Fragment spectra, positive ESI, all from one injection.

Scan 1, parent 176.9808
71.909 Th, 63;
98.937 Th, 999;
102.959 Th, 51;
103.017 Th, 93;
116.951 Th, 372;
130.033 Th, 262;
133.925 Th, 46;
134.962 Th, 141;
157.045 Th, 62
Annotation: Reads as inorganic or metal-containing ion. It comes off at 51 s.

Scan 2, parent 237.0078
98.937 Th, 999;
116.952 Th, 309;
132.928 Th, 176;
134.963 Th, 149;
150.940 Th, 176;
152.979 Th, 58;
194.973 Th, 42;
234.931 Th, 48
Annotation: Reads as inorganic or metal-containing ion. It comes off at 10 s.

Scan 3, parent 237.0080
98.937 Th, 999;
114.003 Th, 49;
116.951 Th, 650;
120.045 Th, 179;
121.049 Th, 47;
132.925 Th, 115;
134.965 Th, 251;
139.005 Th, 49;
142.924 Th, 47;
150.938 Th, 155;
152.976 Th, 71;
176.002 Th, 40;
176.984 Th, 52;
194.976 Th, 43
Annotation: Reads as inorganic or metal-containing ion. It comes off at 64 s.

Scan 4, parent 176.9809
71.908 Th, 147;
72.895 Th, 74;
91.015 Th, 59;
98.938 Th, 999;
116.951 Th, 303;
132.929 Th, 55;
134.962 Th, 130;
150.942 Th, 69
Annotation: Reads as inorganic or metal-containing ion. It comes off at 85 s.

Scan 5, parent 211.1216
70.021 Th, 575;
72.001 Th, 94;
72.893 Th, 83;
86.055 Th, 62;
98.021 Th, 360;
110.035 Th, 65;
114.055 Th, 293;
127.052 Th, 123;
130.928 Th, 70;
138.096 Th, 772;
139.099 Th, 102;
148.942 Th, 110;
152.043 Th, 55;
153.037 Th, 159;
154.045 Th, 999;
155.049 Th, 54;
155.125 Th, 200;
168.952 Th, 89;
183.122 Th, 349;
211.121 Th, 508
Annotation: No annotation. It comes off at 89 s.

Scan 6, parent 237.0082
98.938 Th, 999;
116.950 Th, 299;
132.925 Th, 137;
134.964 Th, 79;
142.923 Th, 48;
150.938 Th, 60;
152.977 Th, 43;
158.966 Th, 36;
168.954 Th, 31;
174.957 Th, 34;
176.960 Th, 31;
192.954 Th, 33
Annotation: Reads as inorganic or metal-containing ion. It comes off at 100 s.

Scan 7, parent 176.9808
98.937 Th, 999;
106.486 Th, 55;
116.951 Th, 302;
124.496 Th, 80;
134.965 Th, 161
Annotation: Reads as inorganic or metal-containing ion. It comes off at 94 s.

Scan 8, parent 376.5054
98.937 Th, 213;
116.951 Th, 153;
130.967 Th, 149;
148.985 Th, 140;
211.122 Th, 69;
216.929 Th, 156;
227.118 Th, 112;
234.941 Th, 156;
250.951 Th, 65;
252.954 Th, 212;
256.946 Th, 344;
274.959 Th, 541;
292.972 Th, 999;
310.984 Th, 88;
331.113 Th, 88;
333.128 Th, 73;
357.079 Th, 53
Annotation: Reads as inorganic or metal-containing ion. It comes off at 115 s.

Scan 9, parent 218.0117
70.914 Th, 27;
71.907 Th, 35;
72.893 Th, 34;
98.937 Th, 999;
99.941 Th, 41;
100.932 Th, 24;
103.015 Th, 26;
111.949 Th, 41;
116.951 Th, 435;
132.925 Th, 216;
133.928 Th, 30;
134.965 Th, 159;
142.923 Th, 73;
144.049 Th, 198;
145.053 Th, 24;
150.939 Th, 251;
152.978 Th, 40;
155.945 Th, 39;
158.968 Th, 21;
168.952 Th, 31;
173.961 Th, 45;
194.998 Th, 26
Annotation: Reads as inorganic or metal-containing ion. It comes off at 81 s.

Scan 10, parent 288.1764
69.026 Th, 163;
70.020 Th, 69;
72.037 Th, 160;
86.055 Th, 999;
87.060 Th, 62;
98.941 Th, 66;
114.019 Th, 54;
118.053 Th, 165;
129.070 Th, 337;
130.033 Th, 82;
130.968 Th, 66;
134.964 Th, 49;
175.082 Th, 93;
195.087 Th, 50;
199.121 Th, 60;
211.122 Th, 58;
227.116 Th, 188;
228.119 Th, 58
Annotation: Low-mass fragments fit 129.070 C10H9+. It comes off at 121 s.

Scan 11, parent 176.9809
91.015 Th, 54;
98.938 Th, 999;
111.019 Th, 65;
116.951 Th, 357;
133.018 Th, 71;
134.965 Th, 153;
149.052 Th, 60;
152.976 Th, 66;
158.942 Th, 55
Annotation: Reads as inorganic or metal-containing ion. It comes off at 5 s.

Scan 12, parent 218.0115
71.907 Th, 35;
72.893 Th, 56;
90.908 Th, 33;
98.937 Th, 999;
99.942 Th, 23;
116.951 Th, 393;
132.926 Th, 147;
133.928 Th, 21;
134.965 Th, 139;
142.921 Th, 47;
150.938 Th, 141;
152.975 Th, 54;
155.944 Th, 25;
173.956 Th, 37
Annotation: Reads as inorganic or metal-containing ion. It comes off at 128 s.

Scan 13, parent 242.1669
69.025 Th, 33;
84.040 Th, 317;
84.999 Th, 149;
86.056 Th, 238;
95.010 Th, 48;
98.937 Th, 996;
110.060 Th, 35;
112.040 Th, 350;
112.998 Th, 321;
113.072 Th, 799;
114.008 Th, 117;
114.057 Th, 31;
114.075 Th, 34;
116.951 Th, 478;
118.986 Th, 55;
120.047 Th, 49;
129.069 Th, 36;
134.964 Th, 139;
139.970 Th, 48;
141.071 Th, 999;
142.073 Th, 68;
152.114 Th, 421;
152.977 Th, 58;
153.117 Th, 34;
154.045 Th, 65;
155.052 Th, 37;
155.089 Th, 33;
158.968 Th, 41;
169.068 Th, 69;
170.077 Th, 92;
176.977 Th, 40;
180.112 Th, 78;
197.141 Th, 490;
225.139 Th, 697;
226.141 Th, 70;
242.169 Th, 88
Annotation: Neutral losses: NH3 to 225.139. It comes off at 38 s.

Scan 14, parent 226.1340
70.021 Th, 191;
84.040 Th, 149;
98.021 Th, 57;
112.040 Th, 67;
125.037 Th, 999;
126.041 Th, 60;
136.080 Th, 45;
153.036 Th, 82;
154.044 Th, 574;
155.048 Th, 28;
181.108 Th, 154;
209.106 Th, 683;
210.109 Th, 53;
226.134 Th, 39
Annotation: Ion formula probably C14H16N3+. A better scan would help confirm this. It comes off at 20 s.

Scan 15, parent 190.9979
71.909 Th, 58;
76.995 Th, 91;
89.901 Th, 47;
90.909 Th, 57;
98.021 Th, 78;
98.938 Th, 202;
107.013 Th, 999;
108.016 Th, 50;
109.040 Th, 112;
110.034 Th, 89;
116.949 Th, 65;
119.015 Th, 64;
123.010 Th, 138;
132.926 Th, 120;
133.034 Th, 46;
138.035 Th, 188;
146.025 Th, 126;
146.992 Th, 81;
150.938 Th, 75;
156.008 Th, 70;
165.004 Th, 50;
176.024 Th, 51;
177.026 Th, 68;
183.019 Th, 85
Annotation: Low-mass fragments fit 110.034 C4H4N3O+. It comes off at 84 s.

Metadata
Sample origin: Paenibacillus
Mass spectrometer: impact HD
Material: bacterial culture extract
Time: 96 h
Medium: BHI
Dataset: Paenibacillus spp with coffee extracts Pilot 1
